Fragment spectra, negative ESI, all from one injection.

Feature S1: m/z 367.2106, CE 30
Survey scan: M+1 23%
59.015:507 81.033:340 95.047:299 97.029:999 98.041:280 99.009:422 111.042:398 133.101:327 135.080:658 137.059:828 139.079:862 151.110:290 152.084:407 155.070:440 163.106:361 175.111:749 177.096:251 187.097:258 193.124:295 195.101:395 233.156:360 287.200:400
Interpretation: Tentative composition C20H31O6-. It comes off at 1.8 min.
Assigned peaks: 59.015: C2H3O2-; 81.033: C5H5O-; 97.029: C5H5O2-; 99.009: C4H3O3-; 133.101: C10H13-; 135.080: C9H11O-; 137.059: C8H9O2-; 155.070: C8H11O3-; 175.111: C12H15O- (C8H16O5 lost); 187.097: C9H15O4- (C11H16O2 lost); 193.124: C12H17O2- (C8H14O4 lost); 195.101: C11H15O3- (C9H16O3 lost); 233.156: C15H21O2- (C5H10O4 lost); 287.200: C19H27O2- (CH4O4 lost)

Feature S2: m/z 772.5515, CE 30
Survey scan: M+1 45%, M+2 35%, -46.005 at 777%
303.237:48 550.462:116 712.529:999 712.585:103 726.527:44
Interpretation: Tentative composition C42H78NO11-. It comes off at 1.8 min.
Assigned peaks: 712.529: C40H74NO9- (C2H4O2 lost)

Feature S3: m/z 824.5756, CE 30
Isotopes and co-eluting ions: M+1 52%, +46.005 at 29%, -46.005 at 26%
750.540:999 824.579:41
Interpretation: Ion formula C46H83NO9P-; adduct and structure open. Likely class: Glycerophospholipids. A better scan would help confirm this. It comes off at 1.8 min.
Assigned peaks: 750.540: C43H77NO7P- (C3H6O2 lost); 824.579: C46H83NO9P- (precursor)

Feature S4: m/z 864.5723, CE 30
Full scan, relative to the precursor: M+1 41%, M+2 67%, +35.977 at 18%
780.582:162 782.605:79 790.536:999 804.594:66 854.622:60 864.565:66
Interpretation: A weak lead: PC 38:6, C46H80NO8P, [M+CH3COO]-. It comes off at 1.9 min.
Assigned peaks: 780.582: C48H78NO7- (H5O3P lost); 790.536: C45H77NO8P- (C3H6O2 lost); 864.565: C48H83NO10P- (precursor)

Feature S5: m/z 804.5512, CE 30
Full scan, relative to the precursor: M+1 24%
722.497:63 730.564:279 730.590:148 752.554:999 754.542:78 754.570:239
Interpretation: Tentative composition C46H79NO8P-. This ion alone may not settle the call. It comes off at 1.9 min.

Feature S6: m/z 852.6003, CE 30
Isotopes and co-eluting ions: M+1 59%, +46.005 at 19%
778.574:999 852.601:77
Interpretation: Probably PC O-38:5, C46H84NO7P, as [M+CH3COO]-. It comes off at 1.9 min.
Assigned peaks: 778.574: C45H81NO7P- (C3H6O2 lost); 852.601: C48H87NO9P- (precursor)

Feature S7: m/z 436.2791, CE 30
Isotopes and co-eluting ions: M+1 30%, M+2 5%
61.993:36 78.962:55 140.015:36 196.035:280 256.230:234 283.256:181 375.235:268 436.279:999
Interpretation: Ion formula C21H43NO6P-; adduct and structure open. A better scan would help confirm this. It comes off at 1.9 min.

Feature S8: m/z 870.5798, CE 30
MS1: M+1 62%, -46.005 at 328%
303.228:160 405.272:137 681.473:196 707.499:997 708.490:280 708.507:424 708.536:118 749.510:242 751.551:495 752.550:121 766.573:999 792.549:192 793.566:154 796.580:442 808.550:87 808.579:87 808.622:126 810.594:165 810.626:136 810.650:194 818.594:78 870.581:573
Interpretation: Tentative composition C47H85NO11P-. This ion alone may not settle the call. It comes off at 1.9 min.
Assigned peaks: 681.473: C35H70O10P- (C12H15NO lost); 707.499: C41H72O7P- (C6H13NO4 lost); 708.536: C41H75NO6P- (C6H10O5 lost); 749.510: C43H74O8P- (C4H11NO3 lost); 751.551: C40H80O10P- (C7H5NO lost); 766.573: C44H81NO7P- (C3H4O4 lost); 792.549: C45H79NO8P- (C2H6O3 lost); 796.580: C45H83NO8P- (C2H2O3 lost); 808.579: C46H83NO8P- (CH2O3 lost); 870.581: C47H85NO11P- (precursor)

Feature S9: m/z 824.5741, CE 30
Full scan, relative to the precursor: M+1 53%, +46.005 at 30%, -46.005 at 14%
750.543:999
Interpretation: Ion formula C46H83NO9P-; adduct and structure open. Likely class: Glycerophospholipids. A better scan would help confirm this. It comes off at 1.9 min.
Assigned peaks: 750.543: C43H77NO7P- (C3H6O2 lost)

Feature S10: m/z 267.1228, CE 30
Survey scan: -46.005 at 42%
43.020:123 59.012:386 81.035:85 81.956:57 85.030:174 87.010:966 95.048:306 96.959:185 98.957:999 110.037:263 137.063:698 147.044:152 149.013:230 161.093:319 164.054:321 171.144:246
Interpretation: Tentative composition C14H19O5-. Much of the strong signal is not assigned to this ion. It comes off at 1.9 min.

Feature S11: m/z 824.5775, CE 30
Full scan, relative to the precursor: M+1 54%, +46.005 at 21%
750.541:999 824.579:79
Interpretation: Probably PC O-36:5, C44H80NO7P, as [M+CH3COO]-. It comes off at 1.9 min.
Assigned peaks: 750.541: C43H77NO7P- (C3H6O2 lost); 824.579: C46H83NO9P- (precursor)

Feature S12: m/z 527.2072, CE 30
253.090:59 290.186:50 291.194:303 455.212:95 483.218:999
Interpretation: Mass differences fit CO2 to 483.218. Tentative formulas, best first: C20H35N2O14-, score 0.19. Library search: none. The spectrum may be mixed. It comes off at 2.0 min.

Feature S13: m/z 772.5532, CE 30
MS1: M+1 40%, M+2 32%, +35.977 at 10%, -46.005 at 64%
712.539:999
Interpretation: Tentative composition C42H78NO11-. It comes off at 2.0 min.
Assigned peaks: 712.539: C40H74NO9- (C2H4O2 lost)

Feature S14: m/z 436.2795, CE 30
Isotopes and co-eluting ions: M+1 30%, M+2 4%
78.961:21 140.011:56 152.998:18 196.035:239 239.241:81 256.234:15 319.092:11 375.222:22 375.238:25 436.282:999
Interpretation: Ion formula C21H43NO6P-; adduct and structure open. A better scan would help confirm this. It comes off at 2.0 min.

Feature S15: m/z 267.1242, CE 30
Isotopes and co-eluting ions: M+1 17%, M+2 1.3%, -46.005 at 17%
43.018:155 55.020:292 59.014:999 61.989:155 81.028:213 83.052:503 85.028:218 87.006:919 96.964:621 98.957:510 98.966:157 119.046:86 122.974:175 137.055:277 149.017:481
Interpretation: Small ions: 59.014 C2H3O2-, 55.020 C3H3O-, 43.018 C2H3O-. No confident formula. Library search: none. It comes off at 2.0 min.

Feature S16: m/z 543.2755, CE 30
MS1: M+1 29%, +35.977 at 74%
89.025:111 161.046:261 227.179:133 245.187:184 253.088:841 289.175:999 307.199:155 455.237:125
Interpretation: Tentative composition C27H43O11-. A better scan would help confirm this. It comes off at 2.0 min.

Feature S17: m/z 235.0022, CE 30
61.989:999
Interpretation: Tentative formulas, best first: C6H7N2O6S-, score 0.70. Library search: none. It comes off at 2.0 min.

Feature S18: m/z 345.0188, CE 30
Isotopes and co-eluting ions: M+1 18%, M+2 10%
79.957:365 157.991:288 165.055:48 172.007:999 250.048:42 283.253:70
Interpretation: Possibly a dimer of the ion at 172.007. Tentative formulas, best first: C12H13N2O6S2-, score 0.10. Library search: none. It comes off at 2.0 min.

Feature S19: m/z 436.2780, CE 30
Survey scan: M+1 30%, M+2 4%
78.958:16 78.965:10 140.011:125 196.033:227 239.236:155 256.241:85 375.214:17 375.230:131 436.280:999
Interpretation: Ion formula C21H43NO6P-; adduct and structure open. It comes off at 2.0 min.
Assigned peaks: 78.958: O3P-; 140.011: C2H7NO4P-; 239.236: C16H31O- (C5H12NO5P lost); 375.230: C19H36O5P- (C2H7NO lost); 436.280: C21H43NO6P- (precursor)

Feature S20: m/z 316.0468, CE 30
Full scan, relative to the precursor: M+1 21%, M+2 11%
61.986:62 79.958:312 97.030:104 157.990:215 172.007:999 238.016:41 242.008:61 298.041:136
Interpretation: Tentative formulas, best first: C12H14NO7S-, score 0.77. The first would be C12H15NO7S as [M-H]-. If C12H14NO7S-: fragments: 298.041 C12H12NO6S-, 172.007 C6H6NO3S-, 157.990 C5H4NO3S-, 97.030 C5H5O2-. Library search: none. It comes off at 2.0 min.

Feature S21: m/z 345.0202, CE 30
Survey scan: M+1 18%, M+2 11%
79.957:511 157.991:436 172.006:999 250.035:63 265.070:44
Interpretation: Possibly a dimer of the ion at 172.006. Tentative formulas, best first: C12H13N2O6S2-, score 0.54. The first would be C12H14N2O6S2 as [M-H]-. If C12H13N2O6S2-: fragment formulas: 250.035 C11H8NO6-, 172.006 C6H6NO3S-, 157.991 C5H4NO3S-. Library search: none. It comes off at 2.0 min.

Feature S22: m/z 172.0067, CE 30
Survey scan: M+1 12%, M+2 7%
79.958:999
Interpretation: Likely inorganic or metal-containing ion. It comes off at 2.0 min.

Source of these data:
Organism listed for the study: Galaxea fascicularis, Clavularia inflata
Acquired on: ABI Sciex 6600 TripleTOF
Study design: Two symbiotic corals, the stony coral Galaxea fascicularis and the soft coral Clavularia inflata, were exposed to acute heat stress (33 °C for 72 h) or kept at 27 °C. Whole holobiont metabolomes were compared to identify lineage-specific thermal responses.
Method: HILIC, negative mode
Time: 72 h
Treatment: heat stress (33 °C)
Material: whole coral holobiont
Dataset: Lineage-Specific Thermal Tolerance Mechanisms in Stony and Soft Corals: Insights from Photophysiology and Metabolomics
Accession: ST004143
